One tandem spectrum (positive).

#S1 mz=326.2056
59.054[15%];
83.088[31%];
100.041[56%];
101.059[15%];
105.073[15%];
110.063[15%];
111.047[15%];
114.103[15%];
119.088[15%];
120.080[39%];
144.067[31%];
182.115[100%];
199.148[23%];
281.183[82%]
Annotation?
By mass alone: 144.067 C6H10NO3+, 100.041 C4H6NO2+. No confident formula. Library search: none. Observed at 0.9 min.

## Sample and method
Sample origin: Haliotis discus hannai
Mass spectrometer: ABI Sciex 5600 TripleTOF
Study design: Juvenile Pacific abalone were acclimated at 10 °C or 30 °C for 62 days, then exposed to acute 31 °C heat stress. Hepatopancreas metabolomes were compared before and after heat exposure to study metabolic adaptation to heat.
Acclimation: 30 °C for 62 days
Material: hepatopancreas
Treatment: 31 °C acute heat for 3 hours
Method: positive ion mode, HILIC
Run details: chromatography: HILIC; Acquity UPLC BEH Amide (100 x 2.1mm, 1.7µm)
Title: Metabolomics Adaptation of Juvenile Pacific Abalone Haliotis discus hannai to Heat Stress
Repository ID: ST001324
